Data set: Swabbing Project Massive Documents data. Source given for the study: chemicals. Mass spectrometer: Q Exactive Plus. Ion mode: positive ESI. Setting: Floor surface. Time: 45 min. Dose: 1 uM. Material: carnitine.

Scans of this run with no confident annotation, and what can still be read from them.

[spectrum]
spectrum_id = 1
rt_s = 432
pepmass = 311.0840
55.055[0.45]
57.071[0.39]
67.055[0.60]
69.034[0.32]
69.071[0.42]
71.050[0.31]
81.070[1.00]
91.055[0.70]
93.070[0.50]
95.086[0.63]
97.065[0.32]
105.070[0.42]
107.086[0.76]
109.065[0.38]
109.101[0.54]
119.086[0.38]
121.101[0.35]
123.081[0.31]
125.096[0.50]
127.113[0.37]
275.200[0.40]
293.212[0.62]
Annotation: Candidate ion formulas, none certain: C19H16ClO2+, score 0.40; C18H16O3P+, score 0.39. Low-mass fragments fit 119.086 C9H11+, 109.101 C8H13+, 107.086 C8H11+, 105.070 C8H9+, 95.086 C7H11+, 93.070 C7H9+, 91.055 C7H7+, 81.070 C6H9+, 71.050 C4H7O+, 69.071 C5H9+, 69.034 C4H5O+, 67.055 C5H7+, 57.071 C4H9+, 55.055 C4H7+. Commonly read as 91.055 (benzyl or tropylium), though other structures fit.

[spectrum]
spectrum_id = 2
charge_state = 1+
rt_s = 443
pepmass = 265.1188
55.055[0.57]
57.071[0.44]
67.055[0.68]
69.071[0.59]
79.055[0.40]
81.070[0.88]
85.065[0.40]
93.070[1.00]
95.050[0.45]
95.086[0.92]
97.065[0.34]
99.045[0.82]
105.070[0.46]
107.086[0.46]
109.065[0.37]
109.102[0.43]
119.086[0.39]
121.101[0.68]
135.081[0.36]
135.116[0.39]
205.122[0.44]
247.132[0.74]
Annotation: Ion C13H17N2O4+, likely [M+H]+ of C13H16N2O4; structure open. This scan alone may not settle the call. (p = 0.73).
Fragment ions: 55.055 C4H7+ | 57.071 C4H9+ | 67.055 C5H7+ | 69.071 C5H9+ | 79.055 C6H7+ | 81.070 C6H9+ | 85.065 C5H9O+ | 93.070 C7H9+ | 95.050 C6H7O+ | 95.086 C7H11+ | 97.065 C6H9O+ | 99.045 C5H7O2+ | 105.070 C8H9+ | 107.086 C8H11+ | 109.065 C7H9O+ | 109.102 C8H13+ | 119.086 C9H11+ | 121.101 C9H13+ | 135.081 C9H11O+ | 135.116 C10H15+
Chance of each structure for C13H16N2O4 [M+H]+: Phenylacetylglutamine, NC(=O)CCC(NC(=O)Cc1ccccc1)C(=O)O: 23% | not listed: 77%

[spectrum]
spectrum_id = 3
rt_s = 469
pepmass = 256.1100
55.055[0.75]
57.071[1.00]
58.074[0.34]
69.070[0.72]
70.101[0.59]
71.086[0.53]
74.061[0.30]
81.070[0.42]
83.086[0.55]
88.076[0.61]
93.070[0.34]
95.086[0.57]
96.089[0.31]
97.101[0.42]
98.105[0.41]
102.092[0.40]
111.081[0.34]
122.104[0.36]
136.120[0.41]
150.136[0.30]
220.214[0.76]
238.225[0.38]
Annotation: Ion C13H19ClNO2+, likely [M+H]+ of C13H18ClNO2; structure open. This scan alone may not settle the call. (p = 0.73).
Fragment ions: 55.055 C4H7+ | 57.071 C4H9+ | 69.070 C5H9+ | 71.086 C5H11+ | 74.061 C3H8NO+ | 81.070 C6H9+ | 83.086 C6H11+ | 88.076 C4H10NO+ | 93.070 C7H9+ | 95.086 C7H11+ | 97.101 C7H13+ | 102.092 C5H12NO+ | 111.081 C7H11O+

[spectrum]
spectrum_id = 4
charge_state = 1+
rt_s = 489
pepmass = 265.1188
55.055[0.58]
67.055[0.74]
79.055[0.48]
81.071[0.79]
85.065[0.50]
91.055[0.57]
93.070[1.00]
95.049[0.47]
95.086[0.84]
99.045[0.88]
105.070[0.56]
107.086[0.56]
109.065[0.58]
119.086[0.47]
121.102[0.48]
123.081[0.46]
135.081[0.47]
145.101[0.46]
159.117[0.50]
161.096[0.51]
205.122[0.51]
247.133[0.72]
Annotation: Likely Phenylacetylglutamine, NC(=O)CCC(NC(=O)Cc1ccccc1)C(=O)O (C13H16N2O4, [M+H]+). Class: Carboxylic acids and derivatives. This scan alone may not settle the call. (p = 0.75).
Fragment ions: 55.055 C4H7+ | 67.055 C5H7+ | 79.055 C6H7+ from *c1ccccc1 | 81.071 C6H9+ | 85.065 C5H9O+ | 91.055 C7H7+ benzyl/tropylium | 93.070 C7H9+ from *Cc1ccccc1 | 95.049 C6H7O+ | 95.086 C7H11+ | 99.045 C5H7O2+ | 105.070 C8H9+ | 107.086 C8H11+ | 109.065 C7H9O+ | 119.086 C9H11+ | 121.102 C9H13+ | 135.081 C9H11O+ | 145.101 C11H13+ | 159.117 C12H15+ | 161.096 C11H13O+
Chance of each structure for C13H16N2O4 [M+H]+: Phenylacetylglutamine, NC(=O)CCC(NC(=O)Cc1ccccc1)C(=O)O: 75% | not listed: 25%

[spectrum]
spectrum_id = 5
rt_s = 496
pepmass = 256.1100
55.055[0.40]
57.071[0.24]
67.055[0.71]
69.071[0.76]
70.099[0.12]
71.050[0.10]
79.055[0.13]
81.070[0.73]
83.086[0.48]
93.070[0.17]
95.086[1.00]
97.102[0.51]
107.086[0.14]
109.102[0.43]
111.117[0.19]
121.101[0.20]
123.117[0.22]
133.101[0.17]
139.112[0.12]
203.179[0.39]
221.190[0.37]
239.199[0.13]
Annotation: Ion formula probably C13H19ClNO2+. This scan alone may not settle the call. (p = 0.73).
Fragment ions: 55.055 C4H7+ | 57.071 C4H9+ | 67.055 C5H7+ | 69.071 C5H9+ | 71.050 C4H7O+ | 79.055 C6H7+ | 81.070 C6H9+ | 83.086 C6H11+ | 93.070 C7H9+ | 95.086 C7H11+ | 97.102 C7H13+ | 107.086 C8H11+ | 109.102 C8H13+ | 111.117 C8H15+ | 121.101 C9H13+ | 123.117 C9H15+ | 133.101 C10H13+ | 139.112 C9H15O+

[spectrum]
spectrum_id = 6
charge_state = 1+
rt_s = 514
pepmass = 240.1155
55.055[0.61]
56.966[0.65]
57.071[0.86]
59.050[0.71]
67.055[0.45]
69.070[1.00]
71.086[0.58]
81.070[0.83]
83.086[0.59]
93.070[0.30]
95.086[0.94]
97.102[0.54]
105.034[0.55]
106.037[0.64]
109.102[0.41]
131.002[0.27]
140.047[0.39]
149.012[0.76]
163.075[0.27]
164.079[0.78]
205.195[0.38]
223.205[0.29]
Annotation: Ion formula probably C13H19ClNO+. This scan alone may not settle the call. (p = 0.74).
Fragment ions: 55.055 C4H7+ | 57.071 C4H9+ | 59.050 C3H7O+ | 67.055 C5H7+ | 69.070 C5H9+ | 71.086 C5H11+ | 81.070 C6H9+ | 83.086 C6H11+ | 93.070 C7H9+ | 95.086 C7H11+ | 97.102 C7H13+ | 105.034 C7H5O+ | 109.102 C8H13+

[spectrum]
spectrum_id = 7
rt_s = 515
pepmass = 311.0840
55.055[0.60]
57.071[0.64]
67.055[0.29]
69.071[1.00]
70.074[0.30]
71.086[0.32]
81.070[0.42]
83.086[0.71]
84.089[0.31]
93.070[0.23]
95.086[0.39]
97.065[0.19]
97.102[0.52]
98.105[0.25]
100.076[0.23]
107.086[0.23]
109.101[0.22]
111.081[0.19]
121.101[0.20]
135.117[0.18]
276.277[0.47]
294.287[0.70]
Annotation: Low-mass fragments fit 109.101 C8H13+, 107.086 C8H11+, 97.102 C7H13+, 95.086 C7H11+, 93.070 C7H9+, 83.086 C6H11+, 81.070 C6H9+, 71.086 C5H11+, 69.071 C5H9+, 67.055 C5H7+, 57.071 C4H9+, 55.055 C4H7+.

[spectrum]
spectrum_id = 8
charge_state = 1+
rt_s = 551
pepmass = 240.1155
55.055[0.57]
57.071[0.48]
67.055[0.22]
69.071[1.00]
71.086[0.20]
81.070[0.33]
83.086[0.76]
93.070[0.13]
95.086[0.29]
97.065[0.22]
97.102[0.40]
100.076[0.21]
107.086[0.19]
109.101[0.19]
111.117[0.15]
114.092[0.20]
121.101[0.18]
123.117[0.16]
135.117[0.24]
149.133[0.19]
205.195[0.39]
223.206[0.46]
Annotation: Ion formula probably C13H19ClNO+. (p = 0.53).
Fragment ions: 55.055 C4H7+ | 57.071 C4H9+ | 67.055 C5H7+ | 69.071 C5H9+ | 71.086 C5H11+ | 81.070 C6H9+ | 83.086 C6H11+ | 93.070 C7H9+ | 95.086 C7H11+ | 97.065 C6H9O+ | 97.102 C7H13+ | 100.076 C5H10NO+ | 107.086 C8H11+ | 109.101 C8H13+ | 111.117 C8H15+ | 114.092 C6H12NO+ | 121.101 C9H13+ | 123.117 C9H15+ | 135.117 C10H15+ | 149.133 C11H17+ (loss of C2H2ClNO)

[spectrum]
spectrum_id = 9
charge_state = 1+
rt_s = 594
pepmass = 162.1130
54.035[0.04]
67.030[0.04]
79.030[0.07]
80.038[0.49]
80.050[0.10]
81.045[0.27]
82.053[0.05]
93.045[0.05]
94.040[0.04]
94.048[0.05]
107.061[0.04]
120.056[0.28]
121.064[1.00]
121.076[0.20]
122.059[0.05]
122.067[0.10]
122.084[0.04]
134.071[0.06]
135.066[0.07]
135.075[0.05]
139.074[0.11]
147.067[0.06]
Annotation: Composition C7H16NO3+; not identified further. This scan alone may not settle the call. Much of the strong signal is not assigned to this ion.

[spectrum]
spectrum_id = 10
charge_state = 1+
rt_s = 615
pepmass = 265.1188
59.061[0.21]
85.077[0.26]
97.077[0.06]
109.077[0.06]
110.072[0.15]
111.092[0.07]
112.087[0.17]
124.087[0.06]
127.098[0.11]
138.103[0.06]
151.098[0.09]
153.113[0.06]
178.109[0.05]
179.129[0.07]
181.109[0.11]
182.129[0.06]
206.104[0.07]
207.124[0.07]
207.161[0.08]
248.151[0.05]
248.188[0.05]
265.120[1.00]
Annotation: Low-mass fragments fit 111.092 C6H11N2+, 109.077 C6H9N2+, 97.077 C5H9N2+, 85.077 C4H9N2+, 59.061 C2H7N2+.

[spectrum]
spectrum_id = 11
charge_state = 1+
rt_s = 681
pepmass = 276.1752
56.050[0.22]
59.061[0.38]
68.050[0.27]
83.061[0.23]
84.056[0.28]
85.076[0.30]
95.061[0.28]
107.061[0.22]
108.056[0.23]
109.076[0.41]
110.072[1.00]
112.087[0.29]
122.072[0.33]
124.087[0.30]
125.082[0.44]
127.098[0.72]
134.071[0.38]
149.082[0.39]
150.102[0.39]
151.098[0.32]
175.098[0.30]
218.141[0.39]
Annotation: Low-mass fragments fit 85.076 C4H9N2+, 83.061 C4H7N2+, 68.050 C4H6N+, 59.061 C2H7N2+, 56.050 C3H6N+.

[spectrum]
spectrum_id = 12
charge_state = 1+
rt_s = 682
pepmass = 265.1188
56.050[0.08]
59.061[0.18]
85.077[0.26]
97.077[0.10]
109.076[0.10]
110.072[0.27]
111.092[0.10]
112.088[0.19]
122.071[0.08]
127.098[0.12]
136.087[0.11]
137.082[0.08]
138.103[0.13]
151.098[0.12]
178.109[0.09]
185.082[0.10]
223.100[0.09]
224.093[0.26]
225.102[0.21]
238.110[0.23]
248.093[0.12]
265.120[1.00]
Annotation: Ion formula probably C13H17N2O4+. This scan alone may not settle the call. (p = 0.77).
Fragment ions: 56.050 C3H6N+ | 59.061 C2H7N2+ | 85.077 C4H9N2+ | 97.077 C5H9N2+ | 109.076 C6H9N2+ | 111.092 C6H11N2+ | 136.087 C9H12O+• | 137.082 C5H13O4+ | 178.109 C10H14N2O+• | 185.082 C12H11NO+• | 224.093 C11H14NO4+ (loss of C2H3N) | 248.093 C13H14NO4+ (loss of NH3) | 265.120 C13H17N2O4+ (precursor)

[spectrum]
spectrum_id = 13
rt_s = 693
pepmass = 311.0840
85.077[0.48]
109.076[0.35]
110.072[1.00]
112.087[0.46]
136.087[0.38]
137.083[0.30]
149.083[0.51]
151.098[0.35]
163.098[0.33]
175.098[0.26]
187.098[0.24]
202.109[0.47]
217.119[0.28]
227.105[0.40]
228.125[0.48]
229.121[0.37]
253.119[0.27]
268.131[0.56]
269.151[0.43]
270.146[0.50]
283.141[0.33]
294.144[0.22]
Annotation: Low-mass fragments fit 109.076 C6H9N2+, 85.077 C4H9N2+.

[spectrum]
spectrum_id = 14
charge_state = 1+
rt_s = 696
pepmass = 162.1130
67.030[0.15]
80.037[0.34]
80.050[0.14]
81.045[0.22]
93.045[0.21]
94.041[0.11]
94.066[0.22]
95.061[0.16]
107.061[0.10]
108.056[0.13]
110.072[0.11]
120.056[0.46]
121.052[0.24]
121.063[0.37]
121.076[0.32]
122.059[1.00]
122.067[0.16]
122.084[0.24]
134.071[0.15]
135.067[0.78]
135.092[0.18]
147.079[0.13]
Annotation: Ion formula probably C7H16NO3+. The call may need more than this one scan. Much of the strong signal is not assigned to this ion.

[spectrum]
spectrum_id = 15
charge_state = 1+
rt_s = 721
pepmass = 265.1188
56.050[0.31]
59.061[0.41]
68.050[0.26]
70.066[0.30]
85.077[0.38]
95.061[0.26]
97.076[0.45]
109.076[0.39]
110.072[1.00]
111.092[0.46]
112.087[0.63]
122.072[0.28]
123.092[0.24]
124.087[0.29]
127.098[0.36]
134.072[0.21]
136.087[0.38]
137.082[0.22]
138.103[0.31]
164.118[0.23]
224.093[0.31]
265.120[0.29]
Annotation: Ion formula probably C13H17N2O4+. This scan alone may not settle the call. (p = 0.85).
Fragment ions: 56.050 C3H6N+ | 59.061 C2H7N2+ | 68.050 C4H6N+ | 70.066 C4H8N+ | 85.077 C4H9N2+ | 95.061 C5H7N2+ | 97.076 C5H9N2+ | 109.076 C6H9N2+ | 111.092 C6H11N2+ | 122.072 C8H10O+• | 137.082 C5H13O4+ | 224.093 C11H14NO4+ (loss of C2H3N) | 265.120 C13H17N2O4+ (precursor)
